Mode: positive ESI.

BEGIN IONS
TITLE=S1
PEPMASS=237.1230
84.0792 4
91.0530 6
93.0453 4 C5H5N2+
93.0726 4
95.0593 6 C5H7N2+
103.0543 22 C8H7+
104.0585 15
105.0703 6 C8H9+
118.0638 5
118.0835 4
120.0806 100 C8H10N+
121.0821 5
129.0683 4
130.0663 11
130.0857 4 C6H12NO2+
132.0448 6 C8H6NO+
132.0845 5
134.0951 5
140.0278 5
146.0948 4
152.0774 4
159.0735 4
END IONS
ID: Likely formula C12H16N2O3 ([M+H]+, ion C12H17N2O3+). Class: Carboxylic acids and derivatives. RT = 94 s

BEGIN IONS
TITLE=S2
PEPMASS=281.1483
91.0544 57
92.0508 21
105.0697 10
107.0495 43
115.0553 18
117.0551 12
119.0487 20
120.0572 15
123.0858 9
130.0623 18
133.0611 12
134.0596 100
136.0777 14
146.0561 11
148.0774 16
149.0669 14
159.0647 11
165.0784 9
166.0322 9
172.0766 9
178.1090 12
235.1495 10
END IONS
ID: Small ions: 117.0551 C5H9O3+, 107.0495 C7H7O+, 105.0697 C8H9+, 91.0544 C7H7+. Tentative formulas, best first: C14H21N2O4+ (62% of fragment height). RT = 132 s

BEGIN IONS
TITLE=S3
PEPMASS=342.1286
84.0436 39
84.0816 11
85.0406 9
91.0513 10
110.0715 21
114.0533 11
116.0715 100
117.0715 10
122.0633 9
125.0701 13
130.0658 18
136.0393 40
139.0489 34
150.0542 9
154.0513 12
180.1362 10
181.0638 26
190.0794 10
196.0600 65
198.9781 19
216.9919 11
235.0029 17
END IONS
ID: Mass differences fit C8H13NO5 to 139.0489. Small ions: 130.0658 C9H8N+, 116.0715 C5H10NO2+, 84.0816 C5H10N+, 84.0436 C4H6NO+. RT = 64 s

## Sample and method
Organism: Mus musculus
Instrument: maXis
Preparation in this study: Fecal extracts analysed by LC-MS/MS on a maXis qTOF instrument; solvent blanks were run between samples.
Time: week 1
Material: feces
Treatment: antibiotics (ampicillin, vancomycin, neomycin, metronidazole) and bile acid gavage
Method: maXis qTOF, LC-MS/MS
Dataset: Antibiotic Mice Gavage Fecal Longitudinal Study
